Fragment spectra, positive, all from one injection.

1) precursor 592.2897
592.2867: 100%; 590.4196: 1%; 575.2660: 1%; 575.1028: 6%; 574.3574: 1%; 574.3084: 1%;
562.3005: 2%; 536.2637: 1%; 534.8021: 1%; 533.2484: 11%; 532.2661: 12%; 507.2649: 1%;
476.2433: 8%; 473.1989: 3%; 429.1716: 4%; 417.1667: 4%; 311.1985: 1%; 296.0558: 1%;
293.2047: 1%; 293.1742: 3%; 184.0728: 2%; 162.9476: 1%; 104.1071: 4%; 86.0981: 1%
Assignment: Neutral losses: NH3 to 575.2660. Fragments with one fitting formula: 104.1071 C5H14NO+. Commonly read as 104.1071 (choline), though other structures fit. Elutes at 72 s.

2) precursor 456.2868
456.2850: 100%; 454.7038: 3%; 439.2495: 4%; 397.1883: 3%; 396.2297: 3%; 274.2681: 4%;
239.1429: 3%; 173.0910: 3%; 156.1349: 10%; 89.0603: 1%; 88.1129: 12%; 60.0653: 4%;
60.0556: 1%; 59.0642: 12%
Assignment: Fragments with one fitting formula: 89.0603 C4H9O2+, 88.1129 C5H14N+. Elutes at 69 s.

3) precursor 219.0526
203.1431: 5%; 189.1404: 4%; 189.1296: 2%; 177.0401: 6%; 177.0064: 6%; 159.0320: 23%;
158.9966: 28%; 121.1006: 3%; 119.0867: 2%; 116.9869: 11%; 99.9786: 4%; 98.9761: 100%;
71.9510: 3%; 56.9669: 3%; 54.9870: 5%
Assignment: Likely metal adduct ion. Elutes at 69 s.

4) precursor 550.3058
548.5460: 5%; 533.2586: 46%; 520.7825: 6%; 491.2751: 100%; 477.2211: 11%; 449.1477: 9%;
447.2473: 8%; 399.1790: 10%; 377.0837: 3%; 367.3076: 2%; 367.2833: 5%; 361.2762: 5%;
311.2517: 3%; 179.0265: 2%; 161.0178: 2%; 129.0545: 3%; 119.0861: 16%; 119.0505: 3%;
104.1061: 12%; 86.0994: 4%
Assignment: Fragments with one fitting formula: 119.0861 C9H11+, 104.1061 C5H14NO+. Elutes at 74 s.

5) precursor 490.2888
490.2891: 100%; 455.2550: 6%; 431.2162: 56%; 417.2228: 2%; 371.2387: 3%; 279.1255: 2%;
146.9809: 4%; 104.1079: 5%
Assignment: Tentatively the lipid LPC 14:0 (C22H46NO7P, [M+Na]+). Elutes at 65 s.
Assigned peaks: 104.1079 C5H14NO+; 431.2162 C19H37NaO7P+ (loss of C3H9N); 490.2891 precursor

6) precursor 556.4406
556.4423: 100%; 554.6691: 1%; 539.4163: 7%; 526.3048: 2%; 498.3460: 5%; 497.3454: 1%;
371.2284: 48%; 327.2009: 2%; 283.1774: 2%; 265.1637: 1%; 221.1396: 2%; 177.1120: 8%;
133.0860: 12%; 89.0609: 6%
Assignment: [M+NH4]+ of C28H58O9; probably Octaethylene glycol monododecyl ether, CCCCCCCCCCCCOCCOCCOCCOCCOCCOCCOCCOCCO or a near isomer. Class: Organooxygen compounds. Elutes at 97 s.
Structure candidates for C28H58O9 [M+NH4]+, most likely first: 71% Octaethylene glycol monododecyl ether, CCCCCCCCCCCCOCCOCCOCCOCCOCCOCCOCCOCCO; 29% something else
Assigned peaks: 133.0860 C6H13O3+; 177.1120 C8H17O4+; 221.1396 C10H21O5+; 327.2009 C14H31O8+; 371.2284 C16H35O9+; 539.4163 C28H59O9+ (loss of NH3); 556.4423 precursor

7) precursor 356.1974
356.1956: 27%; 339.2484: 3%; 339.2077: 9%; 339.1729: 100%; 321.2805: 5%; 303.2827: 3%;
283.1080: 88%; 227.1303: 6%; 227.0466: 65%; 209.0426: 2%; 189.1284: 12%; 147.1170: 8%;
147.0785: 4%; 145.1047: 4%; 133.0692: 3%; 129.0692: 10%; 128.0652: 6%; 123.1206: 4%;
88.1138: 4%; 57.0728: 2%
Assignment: Candidate ion formulas, none certain: C18H31NO4P+ (score 0.14, explains 61%). Neutral losses: NH3 to 339.1729. Fragments with one fitting formula: 147.1170 C11H15+, 129.0692 C10H9+. Elutes at 69 s.

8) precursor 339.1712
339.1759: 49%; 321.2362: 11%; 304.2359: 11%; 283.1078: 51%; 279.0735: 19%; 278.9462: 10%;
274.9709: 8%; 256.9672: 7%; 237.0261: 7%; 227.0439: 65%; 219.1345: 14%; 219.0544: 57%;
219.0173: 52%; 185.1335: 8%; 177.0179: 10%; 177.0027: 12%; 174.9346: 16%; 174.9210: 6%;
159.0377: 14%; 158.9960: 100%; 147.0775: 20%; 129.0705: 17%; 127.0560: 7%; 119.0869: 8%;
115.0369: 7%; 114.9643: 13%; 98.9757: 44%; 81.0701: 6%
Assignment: Neutral losses: C4H8 to 283.1078. Fragments with one fitting formula: 129.0705 C10H9+, 81.0701 C6H9+. Elutes at 69 s.

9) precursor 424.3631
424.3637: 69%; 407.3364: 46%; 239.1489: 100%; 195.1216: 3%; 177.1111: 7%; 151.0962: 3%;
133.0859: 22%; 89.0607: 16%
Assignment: [M+NH4]+ of C22H46O6; probably Laureth-5, CCCCCCCCCCCCOCCOCCOCCOCCOCCO or a near isomer. Class: Organooxygen compounds. Elutes at 107 s.
Structure candidates for C22H46O6 [M+NH4]+, most likely first: 78% Laureth-5, CCCCCCCCCCCCOCCOCCOCCOCCOCCO; 4% CCCCCCCCCCC(C)OCCOCCOCCOCCOCCO; 18% something else
Assigned peaks: 239.1489 C10H23O6+; 407.3364 C22H47O6+ (loss of NH3); 424.3637 precursor

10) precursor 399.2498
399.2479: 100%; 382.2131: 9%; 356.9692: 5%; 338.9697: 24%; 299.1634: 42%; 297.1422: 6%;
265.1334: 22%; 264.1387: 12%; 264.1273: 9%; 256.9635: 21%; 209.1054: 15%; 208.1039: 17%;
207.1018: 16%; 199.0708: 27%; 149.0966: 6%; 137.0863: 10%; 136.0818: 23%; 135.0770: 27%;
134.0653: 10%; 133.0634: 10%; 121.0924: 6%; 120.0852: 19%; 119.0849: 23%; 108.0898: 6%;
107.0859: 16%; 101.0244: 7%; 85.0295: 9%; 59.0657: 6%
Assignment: Fragments with one fitting formula: 149.0966 C10H13O+, 119.0849 C9H11+, 107.0859 C8H11+, 101.0244 C4H5O3+, 85.0295 C4H5O2+. Elutes at 71 s.

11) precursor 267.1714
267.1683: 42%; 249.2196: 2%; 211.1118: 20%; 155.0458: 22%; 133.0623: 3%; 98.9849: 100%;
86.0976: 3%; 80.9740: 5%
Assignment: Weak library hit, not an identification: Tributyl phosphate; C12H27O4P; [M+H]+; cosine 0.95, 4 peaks. Candidate ion formulas, none certain: C12H28O4P+ (score 0.27, explains 41%). Elutes at 71 s.

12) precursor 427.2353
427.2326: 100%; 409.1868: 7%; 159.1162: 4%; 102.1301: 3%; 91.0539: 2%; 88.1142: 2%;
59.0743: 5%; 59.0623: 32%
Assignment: Fragments with one fitting formula: 159.1162 C12H15+, 91.0539 C7H7+. Elutes at 69 s.

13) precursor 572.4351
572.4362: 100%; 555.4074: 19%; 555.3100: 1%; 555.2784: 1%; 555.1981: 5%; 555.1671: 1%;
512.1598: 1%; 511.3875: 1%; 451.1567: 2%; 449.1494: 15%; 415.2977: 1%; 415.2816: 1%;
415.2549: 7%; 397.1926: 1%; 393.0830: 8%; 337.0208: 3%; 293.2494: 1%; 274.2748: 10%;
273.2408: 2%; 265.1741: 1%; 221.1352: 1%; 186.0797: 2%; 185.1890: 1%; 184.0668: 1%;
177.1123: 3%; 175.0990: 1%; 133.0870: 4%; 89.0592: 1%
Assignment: Ion formula C28H62NO10+; adduct and structure open. A better scan would help confirm this. Elutes at 68 s.

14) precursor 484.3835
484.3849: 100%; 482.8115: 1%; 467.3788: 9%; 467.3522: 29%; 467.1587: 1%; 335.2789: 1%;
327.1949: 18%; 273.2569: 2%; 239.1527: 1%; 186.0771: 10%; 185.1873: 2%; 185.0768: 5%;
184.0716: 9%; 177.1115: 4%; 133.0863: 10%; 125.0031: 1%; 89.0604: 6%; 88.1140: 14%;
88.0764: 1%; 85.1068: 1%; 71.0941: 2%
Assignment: Fragments with one fitting formula: 133.0863 C6H13O3+, 89.0604 C4H9O2+. Commonly read as 133.0863 (polyethylene glycol unit), 89.0604 (polyethylene glycol unit), though other structures fit. Elutes at 69 s.

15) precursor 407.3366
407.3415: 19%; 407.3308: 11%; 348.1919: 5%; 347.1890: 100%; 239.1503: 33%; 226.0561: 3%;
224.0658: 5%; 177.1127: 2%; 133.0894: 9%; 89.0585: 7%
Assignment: C22H47O6+; most likely C22H46O6 as [M+H]+. No structure assigned. Much of the strong signal is not assigned to this ion. Elutes at 106 s.

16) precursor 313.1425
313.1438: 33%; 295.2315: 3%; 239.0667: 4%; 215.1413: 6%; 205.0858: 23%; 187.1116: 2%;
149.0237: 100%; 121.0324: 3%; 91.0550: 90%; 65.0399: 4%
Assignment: [M+H]+ of C19H20O4; probably Benzyl butyl phthalate, CCCCOC(=O)c1ccccc1C(=O)OCc1ccccc1 or a near isomer. Class: Benzene and substituted derivatives. Elutes at 66 s.
Structure candidates for C19H20O4 [M+H]+, most likely first: 83% Benzyl butyl phthalate, CCCCOC(=O)c1ccccc1C(=O)OCc1ccccc1; 17% something else
Assigned peaks: 91.0550 C7H7+; 149.0237 C8H5O3+; 205.0858 C12H13O3+; 313.1438 precursor

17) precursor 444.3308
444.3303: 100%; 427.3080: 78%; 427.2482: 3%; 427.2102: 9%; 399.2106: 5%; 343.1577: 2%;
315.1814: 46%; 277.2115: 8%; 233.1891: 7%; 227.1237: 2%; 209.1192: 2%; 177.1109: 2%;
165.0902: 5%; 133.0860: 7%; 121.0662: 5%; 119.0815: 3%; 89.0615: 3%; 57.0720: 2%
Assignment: [M+NH4]+ of C24H42O6, probably CC(C)(C)CC(C)(C)c1ccc(OCCOCCOCCOCCOCCO)cc1. Class: Benzene and substituted derivatives. Elutes at 74 s.
Structure candidates for C24H42O6 [M+NH4]+, most likely first: 73% CC(C)(C)CC(C)(C)c1ccc(OCCOCCOCCOCCOCCO)cc1; 5% CCCCCC(C)(C)c1ccc(OCCOCCOCCOCCOCCO)cc1; 22% something else
Assigned peaks: 165.0902 C10H13O2+; 233.1891 C16H25O+ (piece *CCOc1ccc(C(C)(C)CC(C)(C)C)cc1); 315.1814 C16H27O6+ (piece *c1ccc(OCCOCCOCCOCCOCCO)cc1); 427.3080 C24H43O6+ (loss of NH3); 444.3303 precursor

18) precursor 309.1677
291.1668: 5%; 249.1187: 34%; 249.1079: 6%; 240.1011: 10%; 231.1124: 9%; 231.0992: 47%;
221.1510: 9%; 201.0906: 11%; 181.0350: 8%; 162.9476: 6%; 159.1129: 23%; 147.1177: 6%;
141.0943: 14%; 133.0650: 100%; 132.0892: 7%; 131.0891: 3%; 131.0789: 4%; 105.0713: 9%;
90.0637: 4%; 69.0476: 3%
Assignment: Ion formula probably C17H25O5+. A better scan would help confirm this. Much of the strong signal is not assigned to this ion. Elutes at 76 s.

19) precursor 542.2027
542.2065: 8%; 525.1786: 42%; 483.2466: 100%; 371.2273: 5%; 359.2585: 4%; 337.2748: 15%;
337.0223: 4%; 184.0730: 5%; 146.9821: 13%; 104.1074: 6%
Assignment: Neutral losses: NH3 to 525.1786. Fragments with one fitting formula: 104.1074 C5H14NO+. Elutes at 74 s.

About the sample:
Organism: Rattus norvegicus
Time: 52 weeks of diet
Method: reversed phase LC-QTOF
Feeding state: Fast
Treatment: caloric restriction 40%
Material: plasma
Genotype: low capacity runner
Title: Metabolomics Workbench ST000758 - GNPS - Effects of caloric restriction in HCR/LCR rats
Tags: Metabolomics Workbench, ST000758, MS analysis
